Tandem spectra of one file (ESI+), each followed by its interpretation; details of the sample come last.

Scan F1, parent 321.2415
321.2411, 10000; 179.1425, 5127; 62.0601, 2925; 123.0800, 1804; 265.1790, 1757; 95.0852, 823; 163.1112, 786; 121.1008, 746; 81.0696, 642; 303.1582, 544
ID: A weak lead: FA 20:4;O, C20H32O3, [M+H]+. Retention time: 397 s.
Peaks:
81.0696 C6H9+
95.0852 C7H11+
123.0800 C8H11O+
163.1112 C11H15O+
179.1425 C12H19O+
265.1790 C16H25O3+ (C4H8 lost)
321.2411 precursor

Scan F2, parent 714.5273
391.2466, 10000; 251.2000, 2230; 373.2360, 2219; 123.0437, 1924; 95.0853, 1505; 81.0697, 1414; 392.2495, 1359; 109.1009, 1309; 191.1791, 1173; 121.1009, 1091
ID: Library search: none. Candidate ion formulas, none certain: C43H72NO7+ (100% of fragment height). Top candidate: [M+H]+ of C43H71NO7. If C43H72NO7+: fragments: 391.2466 C23H35O5+, 373.2360 C23H33O4+, 251.2000 C16H27O2+, 191.1791 C14H23+, 123.0437 C7H7O2+, 109.1009 C8H13+, 95.0853 C7H11+, 81.0697 C6H9+. Retention time: 397 s.

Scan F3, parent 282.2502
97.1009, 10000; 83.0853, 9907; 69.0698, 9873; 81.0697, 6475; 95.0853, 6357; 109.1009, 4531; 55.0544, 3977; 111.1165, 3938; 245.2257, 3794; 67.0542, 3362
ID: Best ion formula, uncertain: C18H33O2+. The selected precursor is its M+1 isotope peak. Retention time: 398 s.

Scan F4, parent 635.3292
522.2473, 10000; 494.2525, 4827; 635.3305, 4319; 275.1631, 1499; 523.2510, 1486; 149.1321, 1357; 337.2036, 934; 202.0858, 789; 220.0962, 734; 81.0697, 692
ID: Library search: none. No confident formula. Low-mass fragments fit 149.1321 C11H17+, 81.0697 C6H9+. Retention time: 399 s.

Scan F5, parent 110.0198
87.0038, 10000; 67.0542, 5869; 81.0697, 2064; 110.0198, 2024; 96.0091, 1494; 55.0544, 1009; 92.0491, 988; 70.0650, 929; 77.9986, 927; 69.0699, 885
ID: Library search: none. No confident formula. Retention time: 399 s.

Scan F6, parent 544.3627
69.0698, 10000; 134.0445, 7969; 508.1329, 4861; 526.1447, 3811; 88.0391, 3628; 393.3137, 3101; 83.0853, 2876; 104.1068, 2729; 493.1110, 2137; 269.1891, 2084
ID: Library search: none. No confident formula. Low-mass fragments fit 104.1068 C5H14NO+, 88.0391 C3H6NO2+, 83.0853 C6H11+, 69.0698 C5H9+. Commonly read as 104.1068 (choline), though other structures fit. Retention time: 399 s.

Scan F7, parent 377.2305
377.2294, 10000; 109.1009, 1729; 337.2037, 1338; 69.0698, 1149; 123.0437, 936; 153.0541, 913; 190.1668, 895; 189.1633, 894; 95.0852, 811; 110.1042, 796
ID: Best ion formula, uncertain: C22H33O5+. Retention time: 400 s.
Peaks:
69.0698 C5H9+
95.0852 C7H11+
109.1009 C8H13+
123.0437 C7H7O2+
153.0541 C8H9O3+
189.1633 C14H21+
377.2294 precursor

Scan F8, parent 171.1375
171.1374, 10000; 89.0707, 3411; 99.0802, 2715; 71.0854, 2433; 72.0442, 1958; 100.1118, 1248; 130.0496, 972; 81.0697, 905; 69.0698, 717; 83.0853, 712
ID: Ion C10H19O2+, likely [M+H]+ of C10H18O2; structure open. Retention time: 401 s.
Peaks:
69.0698 C5H9+
71.0854 C5H11+
81.0697 C6H9+ (C4H10O2 lost)
83.0853 C6H11+ (C4H8O2 lost)
99.0802 C6H11O+ (C4H8O lost)
171.1374 precursor
Chance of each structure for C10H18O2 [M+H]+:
3-methylnonane-2,4-dione, CCCCCC(=O)C(C)C(C)=O 0.12
something else 0.88

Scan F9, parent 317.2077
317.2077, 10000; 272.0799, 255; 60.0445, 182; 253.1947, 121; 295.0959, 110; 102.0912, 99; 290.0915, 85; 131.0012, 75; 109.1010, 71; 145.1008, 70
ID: Best ion formula, uncertain: C18H30NaO3+. A better scan would help confirm this. Retention time: 402 s.

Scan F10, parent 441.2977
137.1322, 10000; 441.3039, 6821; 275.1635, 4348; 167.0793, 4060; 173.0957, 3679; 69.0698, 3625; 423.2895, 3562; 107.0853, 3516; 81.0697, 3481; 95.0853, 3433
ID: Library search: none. No confident formula. Low-mass fragments fit 137.1322 C10H17+, 107.0853 C8H11+, 95.0853 C7H11+, 81.0697 C6H9+, 69.0698 C5H9+. Retention time: 403 s.

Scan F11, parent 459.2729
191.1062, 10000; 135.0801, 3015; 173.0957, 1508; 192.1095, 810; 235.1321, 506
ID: Likely CCCCOCCOCC(O)COc1ccc(C(C)(C)c2ccc(OCC3CO3)cc2)cc1 (C27H38O6, [M+H]+). Class: Benzene and substituted derivatives. Retention time: 404 s.
Peaks:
135.0801 C9H11O+
173.0957 C12H13O+
191.1062 C12H15O2+ (*C(C)(C)c1ccc(OCC2CO2)cc1)
235.1321 C14H19O3+
Chance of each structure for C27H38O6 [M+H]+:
CCCCOCCOCC(O)COc1ccc(C(C)(C)c2ccc(OCC3CO3)cc2)cc1 0.71
something else 0.29

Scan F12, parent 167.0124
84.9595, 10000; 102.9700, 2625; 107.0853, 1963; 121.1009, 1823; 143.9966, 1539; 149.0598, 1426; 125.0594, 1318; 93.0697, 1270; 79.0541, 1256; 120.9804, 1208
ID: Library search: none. No confident formula. Retention time: 404 s.

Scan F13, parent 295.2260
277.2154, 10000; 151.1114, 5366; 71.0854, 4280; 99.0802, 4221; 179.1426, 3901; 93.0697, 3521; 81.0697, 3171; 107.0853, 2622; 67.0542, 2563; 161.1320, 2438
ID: A weak lead: FA 18:3;O, C18H30O3, [M+H]+. Retention time: 405 s.
Peaks:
67.0542 C5H7+
71.0854 C5H11+
81.0697 C6H9+
93.0697 C7H9+
99.0802 C6H11O+
107.0853 C8H11+
151.1114 C10H15O+
161.1320 C12H17+
179.1426 C12H19O+
277.2154 C18H29O2+ (H2O lost)

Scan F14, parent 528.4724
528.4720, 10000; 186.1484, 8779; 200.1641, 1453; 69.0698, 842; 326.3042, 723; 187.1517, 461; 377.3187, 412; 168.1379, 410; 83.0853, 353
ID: Best ion formula, uncertain: C30H62N3O4+. Retention time: 406 s.
Peaks:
69.0698 C5H9+
83.0853 C6H11+
168.1379 C10H18NO+
186.1484 C10H20NO2+
200.1641 C11H22NO2+
326.3042 C20H40NO2+
528.4720 precursor

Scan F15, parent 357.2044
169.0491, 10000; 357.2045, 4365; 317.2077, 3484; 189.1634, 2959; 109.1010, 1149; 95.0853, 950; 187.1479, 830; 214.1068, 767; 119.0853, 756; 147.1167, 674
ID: Ion C22H29O4+, likely [M+H]+ of C22H28O4; structure open. Retention time: 406 s.
Peaks:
95.0853 C7H11+
109.1010 C8H13+
119.0853 C9H11+
147.1167 C11H15+
169.0491 C8H9O4+
187.1479 C14H19+
189.1634 C14H21+
357.2045 precursor

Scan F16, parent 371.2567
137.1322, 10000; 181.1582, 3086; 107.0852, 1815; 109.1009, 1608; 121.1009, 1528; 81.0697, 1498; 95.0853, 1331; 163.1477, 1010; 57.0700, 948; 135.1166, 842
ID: Best ion formula, uncertain: C24H35O3+. Retention time: 406 s.
Peaks:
57.0700 C4H9+
81.0697 C6H9+
95.0853 C7H11+
107.0852 C8H11+
109.1009 C8H13+
135.1166 C10H15+
137.1322 C10H17+
163.1477 C12H19+
181.1582 C12H21O+

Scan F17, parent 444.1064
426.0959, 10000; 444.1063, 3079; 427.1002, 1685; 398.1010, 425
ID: Ion C25H18NO7+, likely [M+H]+ of C25H17NO7; structure open. Retention time: 406 s.
Peaks:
398.1010 C24H16NO5+ (CH2O2 lost)
426.0959 C25H16NO6+ (H2O lost)
444.1063 precursor
Chance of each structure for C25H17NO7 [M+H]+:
COc1ccc2c3c(n(-c4ccc(O)c(C(=O)O)c4)c(=O)c2c1OC)-c1ccccc1C3=O 0.35
something else 0.65

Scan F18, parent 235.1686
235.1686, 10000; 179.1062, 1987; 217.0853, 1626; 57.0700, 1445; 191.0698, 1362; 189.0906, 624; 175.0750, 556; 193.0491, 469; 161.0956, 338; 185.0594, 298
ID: Ion C15H23O2+, likely [M+H]+ of C15H22O2; structure open. Retention time: 407 s.

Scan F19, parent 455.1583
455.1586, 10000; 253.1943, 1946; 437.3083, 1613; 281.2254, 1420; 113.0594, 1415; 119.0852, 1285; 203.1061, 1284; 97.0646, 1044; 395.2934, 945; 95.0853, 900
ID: Ion C24H29ClNaO5+, likely [M+Na]+ of C24H29ClO5; structure open. A better scan would help confirm this. Retention time: 408 s.
Peaks:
95.0853 C7H11+
97.0646 C6H9O+
113.0594 C6H9O2+
119.0852 C9H11+
203.1061 C13H15O2+
253.1943 C19H25+
281.2254 C21H29+
455.1586 precursor

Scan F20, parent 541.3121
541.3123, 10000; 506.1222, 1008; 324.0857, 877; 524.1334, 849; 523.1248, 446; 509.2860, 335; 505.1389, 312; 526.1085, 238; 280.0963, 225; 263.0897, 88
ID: Ion formula C30H46NaO7+; adduct and structure open. A better scan would help confirm this. Retention time: 408 s.

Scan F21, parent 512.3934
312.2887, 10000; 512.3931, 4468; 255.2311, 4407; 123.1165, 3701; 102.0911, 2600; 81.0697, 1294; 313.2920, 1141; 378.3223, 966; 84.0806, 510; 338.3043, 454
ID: Ion C29H54NO6+, likely [M+H]+ of C29H53NO6; structure open. Retention time: 411 s.
Peaks:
81.0697 C6H9+
84.0806 C5H10N+
102.0911 C5H12NO+
123.1165 C9H15+
255.2311 C16H31O2+
312.2887 C19H38NO2+
338.3043 C21H40NO2+
512.3931 precursor
Chance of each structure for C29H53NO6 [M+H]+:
CCCCCCCCCCCCCC(=O)OCCN1C(C)(C)CC(OC(=O)CCC(=O)O)CC1(C)C (in silico) 0.17
something else 0.83

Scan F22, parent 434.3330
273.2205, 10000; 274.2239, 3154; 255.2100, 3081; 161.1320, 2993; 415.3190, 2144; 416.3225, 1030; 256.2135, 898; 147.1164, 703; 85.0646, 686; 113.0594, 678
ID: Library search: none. No confident formula. Low-mass fragments fit 161.1320 C12H17+, 147.1164 C11H15+, 113.0594 C6H9O2+, 85.0646 C5H9O+. Retention time: 412 s.

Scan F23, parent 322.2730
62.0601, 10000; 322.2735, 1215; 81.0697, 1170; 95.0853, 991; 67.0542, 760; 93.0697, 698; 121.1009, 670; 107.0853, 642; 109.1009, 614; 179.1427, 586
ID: A weak lead: NAE 18:3, C20H35NO2, [M+H]+. Retention time: 415 s.
Peaks:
62.0601 C2H8NO+
67.0542 C5H7+
81.0697 C6H9+
93.0697 C7H9+
95.0853 C7H11+
107.0853 C8H11+
109.1009 C8H13+
179.1427 C12H19O+
322.2735 precursor

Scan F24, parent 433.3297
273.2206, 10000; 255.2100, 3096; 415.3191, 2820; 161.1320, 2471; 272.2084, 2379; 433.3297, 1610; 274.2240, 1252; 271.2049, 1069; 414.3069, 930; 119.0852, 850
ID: Tentatively Barbourgenin, CC1C2C(CC3C4CCC5CC(O)CCC5(C)C4CCC32C)OC12CCC(CO)CO2 or a related isomer (C27H44O4, [M+H]+). Retention time: 415 s.
Peaks:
119.0852 C9H11+
161.1320 C12H17+
255.2100 C19H27+
271.2049 C19H27O+
273.2206 C19H29O+
415.3191 C27H43O3+ (H2O lost)
433.3297 precursor

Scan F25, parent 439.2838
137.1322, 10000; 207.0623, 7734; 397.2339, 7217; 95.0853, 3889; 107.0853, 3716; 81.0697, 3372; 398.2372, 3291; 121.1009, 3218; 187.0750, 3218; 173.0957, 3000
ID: Ion C28H39O4+, likely [M+H]+ of C28H38O4; structure open. A better scan would help confirm this. Retention time: 415 s.
Peaks:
81.0697 C6H9+
95.0853 C7H11+
107.0853 C8H11+
137.1322 C10H17+
173.0957 C12H13O+
187.0750 C12H11O2+

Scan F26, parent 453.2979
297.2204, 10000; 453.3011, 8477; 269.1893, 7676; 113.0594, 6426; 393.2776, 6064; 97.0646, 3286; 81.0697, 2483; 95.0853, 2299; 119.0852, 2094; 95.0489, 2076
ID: Best ion formula, uncertain: C29H41O4+. A better scan would help confirm this. Retention time: 416 s.
Peaks:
81.0697 C6H9+
95.0489 C6H7O+
95.0853 C7H11+
97.0646 C6H9O+
113.0594 C6H9O2+
119.0852 C9H11+
269.1893 C19H25O+
297.2204 C21H29O+
393.2776 C27H37O2+ (C2H4O2 lost)
453.3011 precursor

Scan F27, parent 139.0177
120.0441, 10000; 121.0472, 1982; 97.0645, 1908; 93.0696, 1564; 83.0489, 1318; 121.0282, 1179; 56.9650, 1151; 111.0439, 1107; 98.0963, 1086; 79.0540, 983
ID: Reads as calcium adduct ion (CaC4H7N2O+). A better scan would help confirm this. Retention time: 416 s.

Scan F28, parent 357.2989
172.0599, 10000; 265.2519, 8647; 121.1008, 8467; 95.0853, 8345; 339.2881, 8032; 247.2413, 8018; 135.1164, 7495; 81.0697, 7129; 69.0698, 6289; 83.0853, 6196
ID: Ion formula C21H41O4+; adduct and structure open. Retention time: 418 s.
Peaks:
69.0698 C5H9+
81.0697 C6H9+
83.0853 C6H11+
95.0853 C7H11+
135.1164 C10H15+
247.2413 C18H31+
265.2519 C18H33O+ (C3H8O3 lost)
339.2881 C21H39O3+ (H2O lost)

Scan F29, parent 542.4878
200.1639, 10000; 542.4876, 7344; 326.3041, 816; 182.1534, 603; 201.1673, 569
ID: Best ion formula, uncertain: C31H64N3O4+. Retention time: 419 s.
Peaks:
182.1534 C11H20NO+
200.1639 C11H22NO2+
326.3041 C20H40NO2+
542.4876 precursor

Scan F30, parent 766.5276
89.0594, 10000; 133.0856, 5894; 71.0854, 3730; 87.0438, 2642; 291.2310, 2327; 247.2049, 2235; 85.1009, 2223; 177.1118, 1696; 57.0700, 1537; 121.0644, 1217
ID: Tentatively CCCCCCCCCc1ccc(OCCOCCOCCOCCOCCOCCOCCOCCOCCOCCOCCOCCO)cc1 or a related isomer (C39H72O13, [M+NH4]+). Retention time: 420 s.
Peaks:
57.0700 C4H9+
71.0854 C5H11+
85.1009 C6H13+
87.0438 C4H7O2+
89.0594 C4H9O2+
121.0644 C8H9O+
133.0856 C6H13O3+
177.1118 C8H17O4+
247.2049 C17H27O+
291.2310 C19H31O2+
Chance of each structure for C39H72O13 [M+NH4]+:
CCCCCCCCCc1ccc(OCCOCCOCCOCCOCCOCCOCCOCCOCCOCCOCCOCCO)cc1 0.33
CCCCCCC(C)(C)c1ccc(OCCOCCOCCOCCOCCOCCOCCOCCOCCOCCOCCOCCO)cc1 0.04
something else 0.63

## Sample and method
Source: Alternaria
Acquired on: Q Exactive
Preparation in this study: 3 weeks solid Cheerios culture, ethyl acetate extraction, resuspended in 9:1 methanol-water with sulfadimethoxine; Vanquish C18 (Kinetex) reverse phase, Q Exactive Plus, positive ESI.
This injection: time: 3 weeks; method: C18 reverse phase, positive ESI, Q Exactive; material: fungal culture extract; extract: ethyl acetate
Title: Chemical and Genetic Fungal Diversity
